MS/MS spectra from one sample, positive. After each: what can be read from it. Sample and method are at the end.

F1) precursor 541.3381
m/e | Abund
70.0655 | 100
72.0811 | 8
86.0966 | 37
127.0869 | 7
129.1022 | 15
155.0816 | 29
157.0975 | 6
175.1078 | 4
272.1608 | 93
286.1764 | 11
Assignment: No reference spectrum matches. Formula: undetermined. Small ions: 157.0975 C7H13N2O2+, 155.0816 C7H11N2O2+, 129.1022 C6H13N2O+, 127.0869 C6H11N2O+, 86.0966 C5H12N+, 72.0811 C4H10N+, 70.0655 C4H8N+. Possible markers: 86.0966 (leucine or isoleucine immonium), 70.0655 (proline immonium). RT 293 s.

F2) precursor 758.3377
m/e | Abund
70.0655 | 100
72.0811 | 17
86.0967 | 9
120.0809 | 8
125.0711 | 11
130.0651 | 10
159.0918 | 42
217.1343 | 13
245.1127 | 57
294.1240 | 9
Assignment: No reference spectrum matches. Formula: undetermined. Small ions: 159.0918 C10H11N2+, 130.0651 C9H8N+, 125.0711 C6H9N2O+, 120.0809 C8H10N+, 86.0967 C5H12N+, 72.0811 C4H10N+, 70.0655 C4H8N+. Possible markers: 159.0918 (tryptophan immonium), 70.0655 (proline immonium). RT 292 s.

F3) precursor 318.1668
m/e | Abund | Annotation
70.0655 | 19 | C4H8N+
84.0446 | 20 | C4H6NO+
86.0966 | 100 | C5H12N+
102.0551 | 23 | C4H8NO2+
124.0394 | 19 | C6H6NO2+ (C7H18N2O4 lost)
132.1020 | 50 | C6H14NO2+ (C7H10N2O4 lost)
141.0659 | 82 | C6H9N2O2+ (C7H15NO4 lost)
159.0766 | 76 | C6H11N2O3+ (C7H13NO3 lost)
187.0715 | 54 | C7H11N2O4+ (C6H13NO2 lost)
201.1235 | 32 | C9H17N2O3+ (C4H7NO3 lost)
Assignment: Tentatively Gly-Glu-Leu, CC(C)CC(NC(=O)C(CCC(=O)O)NC(=O)CN)C(=O)O or a related isomer (C13H23N3O6, [M+H]+). RT 70 s.
Structure candidates for C13H23N3O6 [M+H]+, most likely first: Gly-Glu-Leu, CC(C)CC(NC(=O)C(CCC(=O)O)NC(=O)CN)C(=O)O: 0.33; Gly-Glu-Ile, CCC(C)C(NC(=O)C(CCC(=O)O)NC(=O)CN)C(=O)O: 0.09; none of these: 0.58

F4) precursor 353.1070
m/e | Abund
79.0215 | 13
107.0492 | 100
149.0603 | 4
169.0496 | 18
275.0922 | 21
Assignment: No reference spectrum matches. Formula: undetermined. Small ions: 169.0496 C8H9O4+, 107.0492 C7H7O+. RT 467 s.

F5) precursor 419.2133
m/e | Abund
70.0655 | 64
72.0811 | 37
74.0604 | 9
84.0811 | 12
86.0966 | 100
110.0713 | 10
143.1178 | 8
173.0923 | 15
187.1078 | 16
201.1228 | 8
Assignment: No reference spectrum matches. Formula: undetermined. Small ions: 173.0923 C7H13N2O3+, 143.1178 C7H15N2O+, 110.0713 C5H8N3+, 86.0966 C5H12N+, 84.0811 C5H10N+, 74.0604 C3H8NO+, 72.0811 C4H10N+, 70.0655 C4H8N+. Possible markers: 86.0966 (leucine or isoleucine immonium), 70.0655 (proline immonium). RT 63 s.

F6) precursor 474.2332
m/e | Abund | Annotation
70.0655 | 38 | C4H8N+
72.0812 | 11 | C4H10N+
84.0810 | 70 | C5H10N+
86.0602 | 20 | C4H8NO+
86.0966 | 36 | C5H12N+
129.1023 | 100 | C6H13N2O+
171.0767 | 14 | C7H11N2O3+
175.1192 | 16 | C6H15N4O2+
197.1651 | 21 | C11H21N2O+
474.2301 | 24 | precursor
Assignment: Ion C18H32N7O8+, likely [M+H]+ of C18H31N7O8; structure open. Class: Polypeptides. RT 62 s.

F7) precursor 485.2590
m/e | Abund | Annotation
70.0655 | 45 | C4H8N+
72.0811 | 18 | C4H10N+
84.0446 | 24 | C4H6NO+
86.0966 | 65 | C5H12N+
127.0868 | 14 | C6H11N2O+
132.1020 | 50 | C6H14NO2+
155.0812 | 12 | C7H11N2O2+
197.1286 | 65 | C10H17N2O2+
215.1394 | 14 | C10H19N2O3+
243.1342 | 100 | C11H19N2O4+
Assignment: Best ion formula, uncertain: C22H37N4O8+. RT 232 s.

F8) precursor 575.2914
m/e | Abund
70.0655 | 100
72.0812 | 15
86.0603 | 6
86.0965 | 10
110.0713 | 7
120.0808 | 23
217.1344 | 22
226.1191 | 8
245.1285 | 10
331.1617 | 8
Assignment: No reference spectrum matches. Formula: undetermined. Small ions: 120.0808 C8H10N+, 110.0713 C5H8N3+, 86.0965 C5H12N+, 86.0603 C4H8NO+, 72.0812 C4H10N+, 70.0655 C4H8N+. Possible markers: 120.0808 (phenylalanine immonium), 70.0655 (proline immonium). RT 191 s.

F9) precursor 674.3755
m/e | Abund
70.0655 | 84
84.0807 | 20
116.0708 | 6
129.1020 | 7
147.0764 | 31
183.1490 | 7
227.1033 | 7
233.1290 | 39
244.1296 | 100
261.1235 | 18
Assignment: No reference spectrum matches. Formula: undetermined. Small ions: 147.0764 C5H11N2O3+, 129.1020 C6H13N2O+, 116.0708 C5H10NO2+, 84.0807 C5H10N+, 70.0655 C4H8N+. Possible markers: 84.0807 (lysine or pipecolate immonium), 70.0655 (proline immonium). RT 168 s.

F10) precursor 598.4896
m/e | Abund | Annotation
87.0443 | 5 | C4H7O2+
89.0599 | 100 | 
91.8898 | 6 | 
127.9797 | 5 | 
133.0860 | 65 | 
171.9548 | 5 | 
177.1130 | 19 | 
371.2305 | 16 | 
372.4448 | 5 | 
461.7048 | 6 | 
Assignment: Ion C31H68NO9+, likely [M+NH4]+ of C31H64O9; structure open. Class: Organooxygen compounds. This scan alone may not settle the call. RT 697 s.
Structure candidates for C31H64O9 [M+NH4]+, most likely first: CCCCCCCCCCCCCCCOCCOCCOCCOCCOCCOCCOCCOCCO: 0.43; CC(C)CCCC(C)CCCC(C)CCOCCOCCOCCOCCOCCOCCOCCOCCO: 0.05; CCCCCCCCCCCCCOCC(C)OCC(C)OCCOCCOCCOCCOCCOCCO: 0.03; none of these: 0.49

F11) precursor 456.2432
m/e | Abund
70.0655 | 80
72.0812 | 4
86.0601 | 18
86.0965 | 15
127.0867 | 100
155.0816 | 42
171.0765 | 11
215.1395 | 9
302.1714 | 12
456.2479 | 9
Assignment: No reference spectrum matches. Formula: undetermined. Small ions: 171.0765 C7H11N2O3+, 155.0816 C7H11N2O2+, 127.0867 C6H11N2O+, 86.0965 C5H12N+, 86.0601 C4H8NO+, 70.0655 C4H8N+. Possible markers: 86.0965 (leucine or isoleucine immonium), 70.0655 (proline immonium). RT 106 s.

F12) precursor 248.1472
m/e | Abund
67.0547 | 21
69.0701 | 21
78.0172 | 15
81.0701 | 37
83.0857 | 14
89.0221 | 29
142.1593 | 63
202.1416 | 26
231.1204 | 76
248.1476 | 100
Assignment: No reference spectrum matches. Tentative formulas, best first: C15H22NS+ (score 0.85, explains 48%). The first would be C15H21NS as [M+H]+. Assuming C15H22NS+: fragments: 231.1204 C15H19S+, 83.0857 C6H11+, 81.0701 C6H9+, 69.0701 C5H9+, 67.0547 C5H7+. Mass differences fit NH3 to 231.1204. RT 472 s.

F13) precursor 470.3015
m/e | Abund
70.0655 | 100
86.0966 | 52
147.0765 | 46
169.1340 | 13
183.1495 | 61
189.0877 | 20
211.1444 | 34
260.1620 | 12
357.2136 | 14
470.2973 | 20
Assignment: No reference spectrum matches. Tentative formulas, best first: C27H40N3O4+ (score 0.44, explains 91%). Small ions: 169.1340 C9H17N2O+, 147.0765 C5H11N2O3+, 86.0966 C5H12N+, 70.0655 C4H8N+. Possible markers: 86.0966 (leucine or isoleucine immonium), 70.0655 (proline immonium). RT 131 s.

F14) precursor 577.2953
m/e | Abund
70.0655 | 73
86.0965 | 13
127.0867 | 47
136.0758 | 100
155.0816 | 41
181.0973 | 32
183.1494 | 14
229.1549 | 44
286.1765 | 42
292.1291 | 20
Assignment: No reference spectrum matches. Formula: undetermined. Small ions: 155.0816 C7H11N2O2+, 136.0758 C8H10NO+, 127.0867 C6H11N2O+, 86.0965 C5H12N+, 70.0655 C4H8N+. Possible markers: 136.0758 (tyrosine immonium), 70.0655 (proline immonium). RT 225 s.

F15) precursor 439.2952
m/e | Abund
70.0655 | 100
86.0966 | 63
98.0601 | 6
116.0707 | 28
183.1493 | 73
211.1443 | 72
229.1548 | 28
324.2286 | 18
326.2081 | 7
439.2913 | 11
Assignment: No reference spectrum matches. Tentative formulas, best first: C27H39N2O3+ (score 0.43, explains 88%). Small ions: 116.0707 C5H10NO2+, 98.0601 C5H8NO+, 86.0966 C5H12N+, 70.0655 C4H8N+. Possible markers: 86.0966 (leucine or isoleucine immonium), 70.0655 (proline immonium). RT 278 s.

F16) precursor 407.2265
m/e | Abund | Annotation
70.0655 | 13 | C4H8N+
84.0810 | 20 | C5H10N+
86.0966 | 28 | C5H12N+
129.1023 | 100 | C6H13N2O+
164.1071 | 17 | C10H14NO+
210.1126 | 11 | C11H16NO3+ (C7H16N3NaO2 lost)
308.1587 | 18 | C13H23N3NaO4+ (C5H9NO lost)
323.1969 | 55 | C17H27N2O4+ (CH5N2NaO lost)
371.2177 | 11 | 
407.2239 | 20 | precursor
Assignment: Best ion formula, uncertain: C18H32N4NaO5+. This scan alone may not settle the call. RT 160 s.

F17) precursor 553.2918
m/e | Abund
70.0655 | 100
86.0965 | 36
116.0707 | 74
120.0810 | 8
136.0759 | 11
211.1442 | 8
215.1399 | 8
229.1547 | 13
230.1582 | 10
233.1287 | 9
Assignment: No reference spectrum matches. Tentative formulas, best first: C31H41N2O7+ (score 0.55, explains 81%). Assuming C31H41N2O7+: fragments: 233.1287 C13H17N2O2+, 229.1547 C11H21N2O3+, 215.1399 C10H19N2O3+, 211.1442 C11H19N2O2+, 136.0759 C8H10NO+, 120.0810 C8H10N+, 116.0707 C5H10NO2+, 86.0965 C5H12N+, 70.0655 C4H8N+. RT 348 s.

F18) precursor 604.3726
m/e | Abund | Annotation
70.0655 | 71 | C4H8N+
72.0810 | 9 | C4H10N+
86.0965 | 24 | C5H12N+
136.0757 | 21 | C8H10NO+
166.0609 | 8 | C7H8N3O2+
183.1496 | 12 | C10H19N2O+
211.1435 | 6 | C11H19N2O2+
229.1548 | 100 | C11H21N2O3+
249.1600 | 28 | C14H21N2O2+
277.1547 | 22 | C15H21N2O3+
Assignment: Tentatively CCC(C)C(NC(=O)C(N)Cc1ccc(O)cc1)C(=O)NC(C(=O)N1CCCC1C(=O)NC(CC(C)C)C(=O)O)C(C)C or a related isomer (C31H49N5O7, [M+H]+). Class: Polypeptides. RT 329 s.
Structure candidates for C31H49N5O7 [M+H]+, most likely first: CCC(C)C(NC(=O)C(N)Cc1ccc(O)cc1)C(=O)NC(C(=O)N1CCCC1C(=O)NC(CC(C)C)C(=O)O)C(C)C: 0.10; none of these: 0.90

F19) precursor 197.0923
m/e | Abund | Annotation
70.0655 | 11 | C4H8N+ (C5H5NO3 lost)
72.0812 | 11 | C4H10N+ (C5H3NO3 lost)
84.0446 | 12 | C4H6NO+ (C5H7NO2 lost)
86.0966 | 11 | 
124.1122 | 5 | 
129.0658 | 5 | C5H9N2O2+ (C4H4O lost)
141.0657 | 8 | C6H9N2O2+ (C3H4O lost)
150.9514 | 5 | 
169.1338 | 11 | 
197.0923 | 100 | precursor
Assignment: Best ion formula, uncertain: C9H13N2O3+. RT 115 s.

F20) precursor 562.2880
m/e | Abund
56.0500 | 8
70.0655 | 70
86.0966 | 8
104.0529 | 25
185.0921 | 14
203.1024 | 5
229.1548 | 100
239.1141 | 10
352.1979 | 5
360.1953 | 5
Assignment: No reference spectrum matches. Formula: undetermined. Small ions: 86.0966 C5H12N+, 70.0655 C4H8N+, 56.0500 C3H6N+. Possible markers: 70.0655 (proline immonium). RT 258 s.

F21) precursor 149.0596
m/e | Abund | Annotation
62.0191 | 12 | 
79.0215 | 18 | 
87.0442 | 7 | 
105.0334 | 10 | C7H5O+ (C2H4O lost)
107.0492 | 100 | C7H7O+ (C2H2O lost)
108.0167 | 9 | 
108.0527 | 10 | 
117.0059 | 11 | 
130.9664 | 17 | 
149.0597 | 78 | precursor
Assignment: Ion C9H9O2+, likely [M+H]+ of C9H8O2; structure open. RT 470 s.
Structure candidates for C9H10O3 [M+H-H2O]+, most likely first: 3-(4-hydroxyphenyl)propionic acid, O=C(O)CCc1ccc(O)cc1: 0.07; 3-(2-hydroxyphenyl)propanoate, O=C(O)CCc1ccccc1O: 0.05; none of these: 0.88

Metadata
Source: Bacteroides thetaiotaomicron
Acquired on: Q Exactive
Preparation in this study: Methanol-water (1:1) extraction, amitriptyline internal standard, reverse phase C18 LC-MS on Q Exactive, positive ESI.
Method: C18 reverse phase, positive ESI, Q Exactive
Strain: VPI-5482
Time: 0 h
Treatment: phloretin
Extract: methanol-water (1:1)
Dose: 10 uL
Medium: diluted BHI
Setting: anaerobic
Material: culture supernatant
Title: Bacteroides thetaiotaomicron
Tags: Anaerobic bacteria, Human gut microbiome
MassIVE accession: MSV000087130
